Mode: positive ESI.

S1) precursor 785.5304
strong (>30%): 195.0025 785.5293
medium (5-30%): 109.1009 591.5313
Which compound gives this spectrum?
Tentative composition C41H79NaO10P+. Elutes at 20.6 min.
Peak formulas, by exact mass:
109.1009 = C8H13+
195.0025 = C3H9NaO6P+
591.5313 = C36H72NaO4+
785.5293 = C41H79NaO10P+ (precursor)

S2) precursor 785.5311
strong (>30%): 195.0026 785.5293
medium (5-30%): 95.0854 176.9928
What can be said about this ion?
Tentative composition C41H79NaO10P+. Elutes at 21.3 min.
Peak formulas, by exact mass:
95.0854 = C7H11+
176.9928 = C3H7NaO5P+
195.0026 = C3H9NaO6P+
785.5293 = C41H79NaO10P+ (precursor)

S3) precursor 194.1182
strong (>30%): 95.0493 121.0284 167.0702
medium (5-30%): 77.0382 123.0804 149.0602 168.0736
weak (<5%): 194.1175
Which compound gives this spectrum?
The ion is C11H16NO2+. Elutes at 9.8 min.
Peak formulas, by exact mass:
77.0382 = C6H5+
95.0493 = C6H7O+ loss of C5H9NO
121.0284 = C7H5O2+ loss of C4H11N
123.0804 = C8H11O+ loss of C3H5NO
149.0602 = C9H9O2+ loss of C2H7N
194.1175 = C11H16NO2+ (precursor)

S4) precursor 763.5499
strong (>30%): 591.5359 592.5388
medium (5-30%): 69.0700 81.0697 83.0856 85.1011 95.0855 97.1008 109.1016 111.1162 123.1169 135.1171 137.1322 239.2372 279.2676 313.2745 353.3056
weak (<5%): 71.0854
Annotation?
The ion is C41H80O10P+. Elutes at 17.1 min.

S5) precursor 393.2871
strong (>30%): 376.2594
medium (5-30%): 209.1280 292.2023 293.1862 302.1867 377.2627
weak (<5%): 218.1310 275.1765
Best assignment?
Tentatively CC(C)(C)C(=O)Nc1cc(NC(=O)C(C)(C)C)cc(NC(=O)C(C)(C)C)c1 or a related isomer (C21H33N3O3, [M+NH4]+). Class: Benzene and substituted derivatives. Elutes at 9.5 min.
Chance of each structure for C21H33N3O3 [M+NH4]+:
CC(C)(C)C(=O)Nc1cc(NC(=O)C(C)(C)C)cc(NC(=O)C(C)(C)C)c1, p=0.43
N-[3,5-bis(2-methylbutanoylamino)phenyl]-2-methylbutanamide, CCC(C)C(=O)Nc1cc(NC(=O)C(C)CC)cc(NC(=O)C(C)CC)c1, p=0.05
not listed, p=0.52
Peak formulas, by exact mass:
209.1280 = C11H17N2O2+
292.2023 = C16H26N3O2+
293.1862 = C16H25N2O3+
302.1867 = C19H26O3+•
376.2594 = C21H34N3O3+ loss of NH3

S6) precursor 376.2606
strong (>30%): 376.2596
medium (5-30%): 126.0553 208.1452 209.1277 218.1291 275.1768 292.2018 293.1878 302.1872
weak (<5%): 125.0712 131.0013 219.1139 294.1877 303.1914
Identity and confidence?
[M+H]+ of C21H33N3O3, probably CC(C)(C)C(=O)Nc1cc(NC(=O)C(C)(C)C)cc(NC(=O)C(C)(C)C)c1. Elutes at 9.6 min.
Chance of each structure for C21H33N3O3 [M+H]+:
CC(C)(C)C(=O)Nc1cc(NC(=O)C(C)(C)C)cc(NC(=O)C(C)(C)C)c1, p=0.71
not listed, p=0.29
Peak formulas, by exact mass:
125.0712 = C6H9N2O+
126.0553 = C6H8NO2+
208.1452 = C13H20O2+•
209.1277 = C11H17N2O2+
218.1291 = C12H16N3O+
292.2018 = C16H26N3O2+ loss of C5H8O
293.1878 = C19H23N3+•
302.1872 = C19H26O3+•
376.2596 = C21H34N3O3+ (precursor)

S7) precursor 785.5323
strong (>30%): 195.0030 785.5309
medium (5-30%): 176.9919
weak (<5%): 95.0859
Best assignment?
Tentative composition C41H79NaO10P+. Elutes at 21.8 min.
Peak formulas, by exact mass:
95.0859 = C7H11+
176.9919 = C3H7NaO5P+
195.0030 = C3H9NaO6P+
785.5309 = C41H79NaO10P+ (precursor)

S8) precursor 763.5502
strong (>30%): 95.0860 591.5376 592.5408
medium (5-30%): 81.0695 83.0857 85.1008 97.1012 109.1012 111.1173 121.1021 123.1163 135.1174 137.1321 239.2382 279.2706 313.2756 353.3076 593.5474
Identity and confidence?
The ion is C41H80O10P+. Elutes at 17.0 min.
Peak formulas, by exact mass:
81.0695 = C6H9+
83.0857 = C6H11+
85.1008 = C6H13+
95.0860 = C7H11+
97.1012 = C7H13+
109.1012 = C8H13+
111.1173 = C8H15+
123.1163 = C9H15+
135.1174 = C10H15+
137.1321 = C10H17+

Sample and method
Acquired on: impact
Sample: run type: blank
Title: Burkholderia trimethoprim LB
